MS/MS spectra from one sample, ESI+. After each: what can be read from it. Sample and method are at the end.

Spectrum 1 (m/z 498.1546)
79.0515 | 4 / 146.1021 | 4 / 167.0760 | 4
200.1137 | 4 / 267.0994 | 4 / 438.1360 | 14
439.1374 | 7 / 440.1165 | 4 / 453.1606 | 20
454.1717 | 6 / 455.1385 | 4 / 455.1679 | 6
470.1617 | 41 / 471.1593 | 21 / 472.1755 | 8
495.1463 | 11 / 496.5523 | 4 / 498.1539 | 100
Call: Precursor loses CO to 470.1617, C2H4O2 to 438.1360. Retention 411 s.

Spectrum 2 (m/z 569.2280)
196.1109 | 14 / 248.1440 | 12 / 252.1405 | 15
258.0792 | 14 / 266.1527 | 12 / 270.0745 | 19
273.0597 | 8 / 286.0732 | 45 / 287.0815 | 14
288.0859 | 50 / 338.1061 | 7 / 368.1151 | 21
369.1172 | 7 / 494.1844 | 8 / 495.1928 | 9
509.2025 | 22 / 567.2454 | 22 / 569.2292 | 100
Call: Best ion formula, uncertain: C33H33N2O7+. Confidence 0.79. Retention 415 s.
Peaks:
196.1109 C14H14N+
248.1440 C18H18N+
252.1405 C17H18NO+
266.1527 C18H20NO+
286.0732 C15H12NO5+
287.0815 C18H11N2O2+
288.0859 C15H14NO5+
368.1151 C20H18NO6+
495.1928 C30H27N2O5+ (C3H6O2 lost)
569.2292 C33H33N2O7+ (precursor)

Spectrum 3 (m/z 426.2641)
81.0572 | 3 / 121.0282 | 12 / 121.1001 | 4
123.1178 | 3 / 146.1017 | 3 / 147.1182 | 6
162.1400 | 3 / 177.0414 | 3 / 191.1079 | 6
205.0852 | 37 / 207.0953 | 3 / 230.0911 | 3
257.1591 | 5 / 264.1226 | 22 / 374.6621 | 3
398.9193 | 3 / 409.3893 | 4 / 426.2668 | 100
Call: By mass alone: 147.1182 C11H15+, 123.1178 C9H15+. Retention 417 s.

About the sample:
Species: Citrus sinensis
Acquired on: maXis 4G
Preparation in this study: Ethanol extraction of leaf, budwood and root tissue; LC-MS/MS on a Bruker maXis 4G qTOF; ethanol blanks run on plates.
This injection: material: Roots; extract: ethanol; setting: orchard grove; genotype: rootstock Swingle; disease rating: 2.5; strain: Valencia scion
Study: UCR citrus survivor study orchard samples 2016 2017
